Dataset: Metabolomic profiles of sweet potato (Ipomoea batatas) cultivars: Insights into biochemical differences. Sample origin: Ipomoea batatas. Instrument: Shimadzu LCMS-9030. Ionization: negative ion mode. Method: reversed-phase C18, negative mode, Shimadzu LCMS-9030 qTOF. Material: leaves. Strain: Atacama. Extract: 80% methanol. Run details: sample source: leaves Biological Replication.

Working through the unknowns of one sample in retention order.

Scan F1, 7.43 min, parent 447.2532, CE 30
Top [> 60 %]: 279.2336 [C18H31O2-]. Low [≤ 5 %]: 185.0218,279.3024.
ID: [M-H]- of C22H41O7P; a weak lead is CCCCCC=CCC=CCCCCCCCC(=O)OCC(O)COP(=O)(O)OC or something close to it. Likely class: Glycerophospholipids. Estimated probability 0.56.
Candidates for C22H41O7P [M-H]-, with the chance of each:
- CCCCCC=CCC=CCCCCCCCC(=O)OCC(O)COP(=O)(O)OC 56%
- CCCCCC=CCC=CCCCCCCCC(=O)OC(CO)COP(=O)(O)OC (in silico) 6%
- something else 38%

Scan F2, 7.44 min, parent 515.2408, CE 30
Top [> 60 %]: 279.2335 [C18H31O2-].
ID: [M-H+HCOONa]- of C22H41O7P; a weak lead is CCCCCC=CCC=CCCCCCCCC(=O)OCC(O)COP(=O)(O)OC or something close to it. Likely class: Glycerophospholipids. This ion alone may not settle the call. Estimated probability 0.50.

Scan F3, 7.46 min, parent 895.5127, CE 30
Top [> 60 %]: 447.2526. High [25–60 %]: 279.2333 [C18H31O2-].
ID: Tentative composition C44H81O14P2-. Estimated probability 0.60.

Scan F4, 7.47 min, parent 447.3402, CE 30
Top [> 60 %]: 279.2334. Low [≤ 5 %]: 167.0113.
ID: Tentative formulas, best first: C28H48O2P- (score 0.10, explains 58%). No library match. The spectrum may be mixed.

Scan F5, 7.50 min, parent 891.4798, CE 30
Top [> 60 %]: 447.2526,421.2369,891.4802 [C44H77O14P2- (precursor)]. High [25–60 %]: 279.2336 [C18H31O2-],185.0224 [C4H10O6P-]. Mid [5–25 %]: 253.2167 [C16H29O2-].
ID: Tentative composition C44H77O14P2-. This ion alone may not settle the call. Estimated probability 0.57.

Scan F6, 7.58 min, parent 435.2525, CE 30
Top [> 60 %]: 152.9953 [C3H6O5P-]. High [25–60 %]: 267.2329 [C17H31O2-]. Mid [5–25 %]: 281.2472.
ID: C21H40O7P-; most likely C21H41O7P as [M-H]-. No structure assigned. Likely class: Glycerophospholipids. Estimated probability 0.99.

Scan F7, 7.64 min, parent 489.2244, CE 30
Top [> 60 %]: 185.0225. High [25–60 %]: 253.2162 [C16H29O2-]. Mid [5–25 %]: 110.9856,167.0114,152.9960. Low [≤ 5 %]: 185.9154.
ID: C21H39NaO9P-; most likely C20H39O7P as [M-H+HCOONa]-. No structure assigned. Likely class: Glycerophospholipids. This ion alone may not settle the call. Estimated probability 0.86.

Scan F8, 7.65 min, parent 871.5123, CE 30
Top [> 60 %]: 447.2528,423.2526. High [25–60 %]: 279.2324 [C18H31O2-],255.2337. Mid [5–25 %]: 424.2570. Low [≤ 5 %]: 448.2552,256.2344.
ID: Tentative composition C42H81O14P2-. This ion alone may not settle the call. Estimated probability 0.72.

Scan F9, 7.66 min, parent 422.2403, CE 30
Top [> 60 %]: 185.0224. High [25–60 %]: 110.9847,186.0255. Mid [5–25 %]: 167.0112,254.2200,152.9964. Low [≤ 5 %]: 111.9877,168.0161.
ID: C20H38O7P-; most likely C20H39O7P as [M-H]-. No structure assigned. Likely class: Glycerophospholipids. What was isolated is the M+1 isotope of that ion. Estimated probability 0.89.

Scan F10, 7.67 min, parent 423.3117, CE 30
Top [> 60 %]: 255.2334 [C16H31O2-].
ID: Tentative composition C25H43O5-. Estimated probability 0.77. The spectrum may be mixed.

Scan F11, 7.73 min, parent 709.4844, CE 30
Top [> 60 %]: 279.2325 [C18H31O2-]. Mid [5–25 %]: 447.2546.
ID: C40H70O8P-; most likely C40H71O8P as [M-H]-. No structure assigned. Likely class: Glycerophospholipids. Estimated probability 0.98.
Candidates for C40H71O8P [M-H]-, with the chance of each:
- CCC=CCC=CCC=CCCCCCCCC(=O)OC(COC(=O)CCCCCCCC=CCCCCCCCC)COP(=O)(O)OC 25%
- CCC=CCC=CCC=CCCCCCCCCCC(=O)OC(COC(=O)CCCCCCCC=CCCCCCC)COP(=O)(O)OC 7%
- CCCCC=CCC=CCCCCCCCC(=O)OCC(COP(=O)(O)OCC)OC(=O)CCCCCCCC=CCC=CCCCCC 6%
- CCCC=CCC=CCCCCCCCC(=O)OCC(COP(=O)(O)OCCC)OC(=O)CCCCCCCC=CCC=CCCCCC 4%
- something else 58%

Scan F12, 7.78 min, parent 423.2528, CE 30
Top [> 60 %]: 255.2332 [C16H31O2-].
ID: [M-H]- of C20H41O7P; a weak lead is CCCCCCCCCCCCCCCC(=O)OCC(O)COP(=O)(O)OC or something close to it. Likely class: Glycerophospholipids. Estimated probability 0.55.
Candidates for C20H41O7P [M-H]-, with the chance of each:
- CCCCCCCCCCCCCCCC(=O)OCC(O)COP(=O)(O)OC 55%
- CCCCCCCCCCCCCCCC(=O)OC(CO)COP(=O)(O)OC (in silico) 4%
- (2-methoxy-3-phosphonooxypropyl) hexadecanoate, CCCCCCCCCCCCCCCC(=O)OCC(COP(=O)(O)O)OC 4%
- something else 37%

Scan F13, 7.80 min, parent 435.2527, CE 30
Top [> 60 %]: 152.9952 [C3H6O5P-],185.0233. High [25–60 %]: 110.9844 [CH4O4P-].
ID: C21H40O7P-; most likely C21H41O7P as [M-H]-. No structure assigned. Likely class: Glycerophospholipids. Estimated probability 0.94.

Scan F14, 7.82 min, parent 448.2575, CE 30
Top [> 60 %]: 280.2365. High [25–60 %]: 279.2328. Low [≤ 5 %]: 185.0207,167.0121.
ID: Tentative composition C22H40O7P-. What was isolated is the M+1 isotope of that ion.

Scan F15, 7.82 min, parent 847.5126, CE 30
Top [> 60 %]: 423.2524. High [25–60 %]: 255.2329 [C16H31O2-].
ID: Tentative composition C40H81O14P2-. This ion alone may not settle the call. Estimated probability 0.83.

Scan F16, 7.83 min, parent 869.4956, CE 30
Top [> 60 %]: 423.2526,255.2335 [C16H31O2-]. High [25–60 %]: 869.4966 [C43H79ClO13P- (precursor)].
ID: Probably PI 34:2, C43H79O13P, as [M+Cl]-. This ion alone may not settle the call. Estimated probability 0.74.

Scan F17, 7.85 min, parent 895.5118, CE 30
Top [> 60 %]: 895.5109 [C44H81O14P2- (precursor)],449.2667 [C22H42O7P-],423.2538 [C27H35O4-]. High [25–60 %]: 281.2489 [C18H33O2-],255.2322 [C16H31O2-]. Mid [5–25 %]: 703.0684.
ID: C44H81O14P2-; most likely C22H41O7P as [2M-H]-. No structure assigned. This ion alone may not settle the call. Estimated probability 0.73.

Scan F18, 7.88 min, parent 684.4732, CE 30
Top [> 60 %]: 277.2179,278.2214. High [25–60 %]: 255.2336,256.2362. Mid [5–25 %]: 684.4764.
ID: Probably PA 35:3, C38H69O8P, as [M-H]-. What was isolated is the M+1 isotope of that ion. Estimated probability 0.83.

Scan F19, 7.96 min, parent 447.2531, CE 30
Top [> 60 %]: 279.2333 [C18H31O2-]. Low [≤ 5 %]: 167.0109 [C4H8O5P-].
ID: [M-H]- of C22H41O7P; a weak lead is CCCCCC=CCC=CCCCCCCCC(=O)OCC(O)COP(=O)(O)OC or something close to it. Likely class: Glycerophospholipids. Estimated probability 0.56.
Candidates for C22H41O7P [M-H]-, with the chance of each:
- CCCCCC=CCC=CCCCCCCCC(=O)OCC(O)COP(=O)(O)OC 56%
- CCCCCC=CCC=CCCCCCCCC(=O)OC(CO)COP(=O)(O)OC (in silico) 6%
- something else 38%

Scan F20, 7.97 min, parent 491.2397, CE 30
Top [> 60 %]: 255.2324 [C16H31O2-]. Mid [5–25 %]: 167.0119.
ID: Tentative composition C21H41NaO9P-. This ion alone may not settle the call. Estimated probability 0.82.

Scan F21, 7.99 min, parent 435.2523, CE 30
Top [> 60 %]: 152.9958 [C3H6O5P-]. Mid [5–25 %]: 119.7905.
ID: C21H40O7P-; most likely C21H41O7P as [M-H]-. No structure assigned. Likely class: Glycerophospholipids. A better scan would help confirm this. Estimated probability 0.92.

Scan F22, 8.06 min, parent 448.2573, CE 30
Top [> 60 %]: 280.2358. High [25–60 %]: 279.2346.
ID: Tentative composition C22H40O7P-. What was isolated is the M+1 isotope of that ion.

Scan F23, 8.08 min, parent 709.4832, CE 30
Top [> 60 %]: 279.2335 [C18H31O2-]. Mid [5–25 %]: 447.2509 [C22H40O7P-],709.4841 [C40H70O8P- (precursor)].
ID: Likely CCCCCC=CCC=CCCCCCCCC(=O)OCC(COP(=O)(O)OC)OC(=O)CCCCCCCC=CCC=CCCCCC or a close isomer (C40H71O8P, [M-H]-). Likely class: Glycerophospholipids. Estimated probability 0.90.
Candidates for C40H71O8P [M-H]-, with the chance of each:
- CCCCCC=CCC=CCCCCCCCC(=O)OCC(COP(=O)(O)OC)OC(=O)CCCCCCCC=CCC=CCCCCC 38%
- CCCCC=CCC=CCCCCCCCC(=O)OCC(COP(=O)(O)OCC)OC(=O)CCCCCCCC=CCC=CCCCCC 28%
- CCCC=CCC=CCCCCCCCC(=O)OCC(COP(=O)(O)OCCC)OC(=O)CCCCCCCC=CCC=CCCCCC 7%
- something else 27%

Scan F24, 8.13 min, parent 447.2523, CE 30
Top [> 60 %]: 279.2327 [C18H31O2-]. Mid [5–25 %]: 167.0125.
ID: [M-H]- of C22H41O7P; a weak lead is CCCCCC=CCC=CCCCCCCCC(=O)OCC(O)COP(=O)(O)OC or something close to it. Likely class: Glycerophospholipids. Estimated probability 0.56.
Candidates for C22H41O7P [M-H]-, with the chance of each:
- CCCCCC=CCC=CCCCCCCCC(=O)OCC(O)COP(=O)(O)OC 56%
- CCCCCC=CCC=CCCCCCCCC(=O)OC(CO)COP(=O)(O)OC (in silico) 6%
- something else 38%

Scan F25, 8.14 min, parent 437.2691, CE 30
Top [> 60 %]: 269.2486 [C17H33O2-]. Mid [5–25 %]: 152.9955 [C3H6O5P-],234.2396.
ID: Tentatively the lipid LPA 18:0 (C21H43O7P, [M-H]-). A better scan would help confirm this. Estimated probability 0.65.

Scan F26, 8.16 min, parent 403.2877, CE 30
Top [> 60 %]: 117.0338 [C8H5O-]. Mid [5–25 %]: 403.2839 [C25H39O4- (precursor)],320.5620.
ID: Tentative composition C25H39O4-. A better scan would help confirm this. Estimated probability 0.87.
Candidates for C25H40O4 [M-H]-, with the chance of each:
- hexadecyl 3-(3,4-dihydroxyphenyl)prop-2-enoate, CCCCCCCCCCCCCCCCOC(=O)C=Cc1ccc(O)c(O)c1 28%
- hexadecyl 3-(3,5-dihydroxyphenyl)prop-2-enoate, CCCCCCCCCCCCCCCCOC(=O)C=Cc1cc(O)cc(O)c1 6%
- bis(2-ethylhexyl) 2-phenylpropanedioate, CCCCC(CC)COC(=O)C(C(=O)OCC(CC)CCCC)c1ccccc1 5%
- something else 61%

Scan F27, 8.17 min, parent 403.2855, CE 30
Top [> 60 %]: 117.0341 [C8H5O-],403.2854 [C25H39O4- (precursor)]. Mid [5–25 %]: 161.0241 [C9H5O3-].
ID: C25H39O4-; most likely C25H40O4 as [M-H]-. No structure assigned. Likely class: Benzene and substituted derivatives. Estimated probability 0.98.
Candidates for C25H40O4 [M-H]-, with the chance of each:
- bis(2-ethylhexyl) 2-phenylpropanedioate, CCCCC(CC)COC(=O)C(C(=O)OCC(CC)CCCC)c1ccccc1 16%
- hexadecyl 3-(3,4-dihydroxyphenyl)prop-2-enoate, CCCCCCCCCCCCCCCCOC(=O)C=Cc1ccc(O)c(O)c1 11%
- bis(2-ethylhexyl) cyclohepta-1,3,6-triene-1,2-dicarboxylate, CCCCC(CC)COC(=O)C1=C(C(=O)OCC(CC)CCCC)C=CCC=C1 4%
- something else 69%

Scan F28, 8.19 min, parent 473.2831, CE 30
Top [> 60 %]: 473.2831 [C28H42O4P- (precursor)]. Low [≤ 5 %]: 205.1605 [C14H21O-],470.4244.
ID: C28H42O4P-; most likely C28H43O4P as [M-H]-. No structure assigned. A better scan would help confirm this. Estimated probability 0.92.
Candidates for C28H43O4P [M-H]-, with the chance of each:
- bis(2,4-ditert-butylphenyl) hydrogen phosphate, CC(C)(C)c1ccc(OP(=O)(O)Oc2ccc(C(C)(C)C)cc2C(C)(C)C)c(C(C)(C)C)c1 39%
- bis(3,5-ditert-butyl-4-hydroxyphenyl)phosphinic acid, CC(C)(C)c1cc(P(=O)(O)c2cc(C(C)(C)C)c(O)c(C(C)(C)C)c2)cc(C(C)(C)C)c1O 10%
- bis(3,5-ditert-butylphenyl) hydrogen phosphate, CC(C)(C)c1cc(OP(=O)(O)Oc2cc(C(C)(C)C)cc(C(C)(C)C)c2)cc(C(C)(C)C)c1 4%
- something else 47%

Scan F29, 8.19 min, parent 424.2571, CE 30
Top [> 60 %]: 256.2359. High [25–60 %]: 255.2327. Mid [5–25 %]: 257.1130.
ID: Tentative composition C20H40O7P-. What was isolated is the M+1 isotope of that ion.

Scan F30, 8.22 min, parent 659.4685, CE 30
Top [> 60 %]: 255.2335 [C16H31O2-]. High [25–60 %]: 537.2266,423.2530,253.2180 [C16H29O2-]. Mid [5–25 %]: 581.2220,167.0116 [C4H8O5P-],428.0969.
ID: [M-H]- of C36H69O8P; a weak lead is CCCCCCC=CCCCCCCCC(=O)OC(COC(=O)CCCCCCCCCCCCCCC)COP(=O)(O)OC or something close to it. Likely class: Glycerophospholipids. Estimated probability 0.51.
Candidates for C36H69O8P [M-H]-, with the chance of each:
- CCCCCCC=CCCCCCCCC(=O)OC(COC(=O)CCCCCCCCCCCCCCC)COP(=O)(O)OC 51%
- something else 49%
